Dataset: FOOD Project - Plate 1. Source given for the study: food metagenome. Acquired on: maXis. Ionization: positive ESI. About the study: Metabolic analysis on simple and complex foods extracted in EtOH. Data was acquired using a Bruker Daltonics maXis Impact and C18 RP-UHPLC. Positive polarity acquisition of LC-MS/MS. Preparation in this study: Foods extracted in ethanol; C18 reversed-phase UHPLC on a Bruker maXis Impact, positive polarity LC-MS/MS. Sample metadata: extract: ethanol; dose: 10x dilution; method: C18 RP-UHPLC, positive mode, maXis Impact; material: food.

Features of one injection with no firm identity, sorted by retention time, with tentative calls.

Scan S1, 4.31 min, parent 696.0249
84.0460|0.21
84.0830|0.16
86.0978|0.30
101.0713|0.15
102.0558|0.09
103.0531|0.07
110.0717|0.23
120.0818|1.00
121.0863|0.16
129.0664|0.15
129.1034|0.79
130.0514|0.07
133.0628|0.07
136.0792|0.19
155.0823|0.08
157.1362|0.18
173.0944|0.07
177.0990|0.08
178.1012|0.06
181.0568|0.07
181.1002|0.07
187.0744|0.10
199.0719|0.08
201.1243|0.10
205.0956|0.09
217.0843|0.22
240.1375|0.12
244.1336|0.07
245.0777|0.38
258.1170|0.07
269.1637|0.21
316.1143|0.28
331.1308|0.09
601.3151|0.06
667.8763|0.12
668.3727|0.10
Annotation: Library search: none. No formula scored well. Fragments with one fitting formula: 130.0514 C5H8NO3+, 129.1034 C6H13N2O+, 129.0664 C5H9N2O2+, 120.0818 C8H10N+, 110.0717 C5H8N3+, 102.0558 C4H8NO2+, 101.0713 C4H9N2O+, 86.0978 C5H12N+. Often a marker: 120.0818 (phenylalanine immonium), 110.0717 (histidine immonium), 86.0978 (leucine or isoleucine immonium); isomers are possible.

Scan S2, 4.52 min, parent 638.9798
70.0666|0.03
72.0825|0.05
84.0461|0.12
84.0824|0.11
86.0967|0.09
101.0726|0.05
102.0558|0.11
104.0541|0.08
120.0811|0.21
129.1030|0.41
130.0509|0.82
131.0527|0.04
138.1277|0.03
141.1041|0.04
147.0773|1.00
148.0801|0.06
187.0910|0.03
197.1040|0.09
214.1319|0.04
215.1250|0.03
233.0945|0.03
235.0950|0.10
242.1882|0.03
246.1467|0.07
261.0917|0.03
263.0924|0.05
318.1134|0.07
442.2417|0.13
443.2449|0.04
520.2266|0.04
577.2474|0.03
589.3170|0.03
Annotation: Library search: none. No formula scored well. Fragments with one fitting formula: 147.0773 C5H11N2O3+, 130.0509 C5H8NO3+, 120.0811 C8H10N+, 102.0558 C4H8NO2+, 86.0967 C5H12N+. Often a marker: 120.0811 (phenylalanine immonium); isomers are possible.

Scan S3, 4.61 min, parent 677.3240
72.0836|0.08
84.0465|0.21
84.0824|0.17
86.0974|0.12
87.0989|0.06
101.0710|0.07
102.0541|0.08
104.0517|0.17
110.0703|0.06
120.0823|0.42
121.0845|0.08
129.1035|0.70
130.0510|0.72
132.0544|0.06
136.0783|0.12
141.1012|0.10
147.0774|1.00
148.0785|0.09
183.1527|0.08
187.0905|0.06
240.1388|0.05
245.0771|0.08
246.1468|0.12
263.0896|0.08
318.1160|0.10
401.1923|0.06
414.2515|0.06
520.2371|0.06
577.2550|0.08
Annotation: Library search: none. No formula scored well. Fragments with one fitting formula: 130.0510 C5H8NO3+, 129.1035 C6H13N2O+, 120.0823 C8H10N+, 101.0710 C4H9N2O+, 86.0974 C5H12N+. Often a marker: 120.0823 (phenylalanine immonium); isomers are possible.
